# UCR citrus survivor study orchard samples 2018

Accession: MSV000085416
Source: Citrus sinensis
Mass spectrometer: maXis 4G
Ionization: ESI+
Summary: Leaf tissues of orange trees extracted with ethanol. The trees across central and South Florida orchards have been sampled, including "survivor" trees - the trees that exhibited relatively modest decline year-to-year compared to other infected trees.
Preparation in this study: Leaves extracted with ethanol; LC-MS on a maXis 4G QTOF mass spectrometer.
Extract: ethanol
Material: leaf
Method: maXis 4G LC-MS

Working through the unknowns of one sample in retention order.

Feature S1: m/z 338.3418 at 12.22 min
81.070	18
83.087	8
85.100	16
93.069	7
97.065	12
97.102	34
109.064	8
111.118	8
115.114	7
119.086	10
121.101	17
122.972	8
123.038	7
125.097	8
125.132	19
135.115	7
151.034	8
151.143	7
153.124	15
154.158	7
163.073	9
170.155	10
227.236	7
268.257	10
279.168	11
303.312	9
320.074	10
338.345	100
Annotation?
By mass alone: 125.132 C9H17+, 121.101 C9H13+, 119.086 C9H11+, 97.065 C6H9O+, 81.070 C6H9+. Formula: undetermined. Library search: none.

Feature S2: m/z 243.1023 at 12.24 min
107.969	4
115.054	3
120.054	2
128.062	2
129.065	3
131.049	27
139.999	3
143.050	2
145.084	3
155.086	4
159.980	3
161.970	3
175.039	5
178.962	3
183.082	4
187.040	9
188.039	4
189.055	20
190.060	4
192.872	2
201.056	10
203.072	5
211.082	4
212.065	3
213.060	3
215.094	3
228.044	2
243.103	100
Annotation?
Mass differences fit C3H6 to 201.056, C4H8 to 187.040, C5H8 to 175.039. By mass alone: 115.054 C9H7+. Formula: undetermined. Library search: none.

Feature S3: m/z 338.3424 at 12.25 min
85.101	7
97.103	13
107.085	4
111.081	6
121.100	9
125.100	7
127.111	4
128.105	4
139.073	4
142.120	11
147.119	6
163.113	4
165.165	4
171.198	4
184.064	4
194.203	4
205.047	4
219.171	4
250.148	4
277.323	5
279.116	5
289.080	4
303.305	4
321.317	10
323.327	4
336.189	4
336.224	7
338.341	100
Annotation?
The ion is C22H44NO+. This scan alone may not settle the call.

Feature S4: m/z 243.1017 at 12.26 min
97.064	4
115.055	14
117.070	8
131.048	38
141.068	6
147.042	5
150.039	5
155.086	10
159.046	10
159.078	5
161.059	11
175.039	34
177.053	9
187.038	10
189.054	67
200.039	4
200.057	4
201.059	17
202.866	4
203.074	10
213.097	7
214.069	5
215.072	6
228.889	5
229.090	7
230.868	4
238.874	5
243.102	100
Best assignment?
Best ion formula, uncertain: C15H15O3+. This scan alone may not settle the call.
Assigned peaks: 117.070 C9H9+ (C6H6O3 lost); 131.048 C9H7O+ (C6H8O2 lost); 155.086 C12H11+ (C3H4O3 lost); 161.059 C10H9O2+ (C5H6O lost); 175.039 C10H7O3+ (C5H8 lost); 187.038 C11H7O3+ (C4H8 lost); 189.054 C11H9O3+ (C4H6 lost); 243.102 C15H15O3+ precursor
Structure candidates, most likely first: Meranzin, COc1ccc2ccc(=O)oc2c1CC(O)C(C)(C)O as [M+H-2H2O]+: 0.10; Auraptenol, C=C(C)C(O)Cc1c(OC)ccc2ccc(=O)oc12 as [M+H-H2O]+: 0.04; other: 0.86

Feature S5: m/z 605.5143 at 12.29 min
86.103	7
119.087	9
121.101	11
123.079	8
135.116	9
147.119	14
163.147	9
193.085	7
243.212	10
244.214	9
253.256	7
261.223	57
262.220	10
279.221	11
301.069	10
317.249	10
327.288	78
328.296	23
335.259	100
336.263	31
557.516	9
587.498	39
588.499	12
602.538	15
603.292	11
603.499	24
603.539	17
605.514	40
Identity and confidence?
The ion is C38H69O5+. This scan alone may not settle the call.

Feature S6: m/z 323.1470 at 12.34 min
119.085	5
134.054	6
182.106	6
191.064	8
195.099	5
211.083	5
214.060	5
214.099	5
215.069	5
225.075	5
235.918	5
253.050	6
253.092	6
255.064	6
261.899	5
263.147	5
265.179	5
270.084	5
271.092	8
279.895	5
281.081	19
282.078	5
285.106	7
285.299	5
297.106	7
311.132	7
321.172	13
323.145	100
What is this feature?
By mass alone: 119.085 C9H11+. Formula: undetermined. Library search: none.

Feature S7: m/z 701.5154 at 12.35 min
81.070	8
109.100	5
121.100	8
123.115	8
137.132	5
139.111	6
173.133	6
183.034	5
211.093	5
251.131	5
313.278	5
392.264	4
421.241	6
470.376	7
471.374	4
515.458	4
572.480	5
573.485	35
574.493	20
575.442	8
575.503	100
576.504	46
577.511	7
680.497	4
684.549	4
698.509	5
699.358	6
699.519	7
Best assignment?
By mass alone: 173.133 C13H17+, 137.132 C10H17+, 81.070 C6H9+. Formula: undetermined. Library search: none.

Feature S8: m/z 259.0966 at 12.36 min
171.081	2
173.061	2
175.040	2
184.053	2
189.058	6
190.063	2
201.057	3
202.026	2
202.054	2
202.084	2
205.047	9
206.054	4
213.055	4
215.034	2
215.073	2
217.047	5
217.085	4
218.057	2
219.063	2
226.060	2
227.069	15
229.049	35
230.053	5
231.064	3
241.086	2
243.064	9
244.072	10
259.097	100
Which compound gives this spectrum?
Likely formula C15H14O4 ([M+H]+, ion C15H15O4+).
Assigned peaks: 171.081 C12H11O+ (C3H4O3 lost); 213.055 C13H9O3+ (C2H6O lost); 215.034 C12H7O4+ (C3H8 lost); 217.085 C13H13O3+ (C2H2O lost); 229.049 C13H9O4+ (C2H6 lost); 241.086 C15H13O3+ (H2O lost); 243.064 C14H11O4+ (CH4 lost); 244.072 C14H12O4+•; 259.097 C15H15O4+ precursor
Structure candidates for C15H14O4 [M+H]+, most likely first: Xanthoxyletin, COc1c2c(cc3oc(=O)ccc13)OC(C)(C)C=C2: 0.24; 5-Methoxyseselin, COc1cc2c(c3oc(=O)ccc13)C=CC(C)(C)O2: 0.07; other: 0.69

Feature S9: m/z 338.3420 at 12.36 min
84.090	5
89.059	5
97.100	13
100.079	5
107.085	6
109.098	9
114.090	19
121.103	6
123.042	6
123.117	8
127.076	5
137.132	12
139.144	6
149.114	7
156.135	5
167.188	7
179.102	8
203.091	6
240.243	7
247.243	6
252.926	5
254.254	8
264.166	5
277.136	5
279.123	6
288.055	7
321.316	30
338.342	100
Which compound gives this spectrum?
Best ion formula, uncertain: C22H44NO+.

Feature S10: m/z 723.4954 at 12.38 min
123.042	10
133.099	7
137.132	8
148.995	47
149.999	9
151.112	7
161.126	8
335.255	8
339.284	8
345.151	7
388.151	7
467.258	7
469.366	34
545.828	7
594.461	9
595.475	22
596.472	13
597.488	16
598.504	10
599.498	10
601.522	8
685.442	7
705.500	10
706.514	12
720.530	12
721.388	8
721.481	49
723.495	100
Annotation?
The ion is C41H72O8P+. This scan alone may not settle the call.

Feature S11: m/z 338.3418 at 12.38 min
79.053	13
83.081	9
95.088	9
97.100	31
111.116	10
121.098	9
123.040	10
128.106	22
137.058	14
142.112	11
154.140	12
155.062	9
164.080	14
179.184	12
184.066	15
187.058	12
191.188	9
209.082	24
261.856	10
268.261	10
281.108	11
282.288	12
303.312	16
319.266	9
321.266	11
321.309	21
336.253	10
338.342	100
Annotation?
Best ion formula, uncertain: C22H44NO+. This scan alone may not settle the call.

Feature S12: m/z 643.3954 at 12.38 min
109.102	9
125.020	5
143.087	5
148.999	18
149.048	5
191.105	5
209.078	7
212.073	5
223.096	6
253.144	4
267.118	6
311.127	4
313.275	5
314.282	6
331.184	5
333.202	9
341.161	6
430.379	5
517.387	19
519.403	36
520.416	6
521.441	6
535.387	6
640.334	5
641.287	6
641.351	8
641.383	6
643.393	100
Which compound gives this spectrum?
Best ion formula, uncertain: C36H55N2O8+.

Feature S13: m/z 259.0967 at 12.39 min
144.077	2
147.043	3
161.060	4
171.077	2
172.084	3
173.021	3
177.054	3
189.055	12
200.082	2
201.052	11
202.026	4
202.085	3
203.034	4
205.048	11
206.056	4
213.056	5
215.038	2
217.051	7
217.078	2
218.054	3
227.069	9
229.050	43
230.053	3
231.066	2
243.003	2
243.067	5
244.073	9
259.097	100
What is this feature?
Tentative formulas, best first: C15H15O4+ (45% of fragment height). Top candidate: [M+H]+ of C15H14O4. If C15H15O4+: fragment formulas: 229.050 C13H9O4+, 203.034 C11H7O4+, 189.055 C11H9O3+, 177.054 C10H9O3+, 161.060 C10H9O2+, 147.043 C9H7O2+. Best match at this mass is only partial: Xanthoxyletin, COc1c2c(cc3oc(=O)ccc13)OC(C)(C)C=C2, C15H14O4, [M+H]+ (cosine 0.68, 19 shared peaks).

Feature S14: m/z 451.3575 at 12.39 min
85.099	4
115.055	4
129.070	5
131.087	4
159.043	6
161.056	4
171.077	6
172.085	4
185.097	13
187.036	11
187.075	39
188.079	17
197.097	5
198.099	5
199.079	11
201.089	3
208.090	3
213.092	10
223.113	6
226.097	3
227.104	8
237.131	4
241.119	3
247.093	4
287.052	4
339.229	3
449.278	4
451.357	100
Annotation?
Tentatively Phylloquinone, CC(=CCC1=C(C)C(=O)c2ccccc2C1=O)CCCC(C)CCCC(C)CCCC(C)C or a related isomer (C31H46O2, [M+H]+).

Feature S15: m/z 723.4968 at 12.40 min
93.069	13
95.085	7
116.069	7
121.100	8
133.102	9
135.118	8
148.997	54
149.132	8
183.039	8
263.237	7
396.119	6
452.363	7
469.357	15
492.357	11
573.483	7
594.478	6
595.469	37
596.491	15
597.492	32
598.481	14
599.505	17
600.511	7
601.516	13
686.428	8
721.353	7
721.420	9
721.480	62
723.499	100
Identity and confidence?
Best ion formula, uncertain: C41H72O8P+. This scan alone may not settle the call.

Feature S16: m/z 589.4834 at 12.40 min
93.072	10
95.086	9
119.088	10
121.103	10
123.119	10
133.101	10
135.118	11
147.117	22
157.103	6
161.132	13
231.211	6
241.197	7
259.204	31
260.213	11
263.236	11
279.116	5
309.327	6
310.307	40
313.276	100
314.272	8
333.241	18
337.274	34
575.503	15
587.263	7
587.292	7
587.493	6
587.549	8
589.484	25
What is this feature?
The ion is C37H65O5+.

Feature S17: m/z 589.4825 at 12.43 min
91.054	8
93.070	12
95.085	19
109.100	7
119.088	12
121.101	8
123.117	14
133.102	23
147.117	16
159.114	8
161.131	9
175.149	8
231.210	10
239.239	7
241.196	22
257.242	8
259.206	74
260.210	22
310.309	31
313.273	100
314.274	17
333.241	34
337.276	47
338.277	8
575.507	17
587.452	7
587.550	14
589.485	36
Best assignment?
Likely formula C37H64O5 ([M+H]+, ion C37H65O5+). Class: Glycerolipids.
Assigned peaks: 91.054 C7H7+; 93.070 C7H9+; 95.085 C7H11+; 121.101 C9H13+; 123.117 C9H15+; 133.102 C10H13+; 147.117 C11H15+; 175.149 C13H19+; 231.210 C17H27+; 241.196 C18H25+; 259.206 C18H27O+; 313.273 C19H37O3+; 333.241 C21H33O3+; 589.485 C37H65O5+ precursor

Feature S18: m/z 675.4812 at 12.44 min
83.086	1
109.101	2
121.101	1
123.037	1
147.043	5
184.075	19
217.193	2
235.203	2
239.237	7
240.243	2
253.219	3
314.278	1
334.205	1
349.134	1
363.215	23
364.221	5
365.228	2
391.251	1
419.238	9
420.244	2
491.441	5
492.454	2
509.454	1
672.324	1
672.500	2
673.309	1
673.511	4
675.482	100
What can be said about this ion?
By mass alone: 109.101 C8H13+, 83.086 C6H11+. Formula: undetermined. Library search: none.

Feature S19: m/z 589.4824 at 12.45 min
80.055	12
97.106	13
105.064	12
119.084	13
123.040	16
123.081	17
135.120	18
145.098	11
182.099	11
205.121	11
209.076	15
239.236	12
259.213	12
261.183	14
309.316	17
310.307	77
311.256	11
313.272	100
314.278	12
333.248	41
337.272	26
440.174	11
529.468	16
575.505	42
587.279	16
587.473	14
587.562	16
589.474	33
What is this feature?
Best ion formula, uncertain: C37H65O5+. Much of the strong signal is not assigned to this ion.
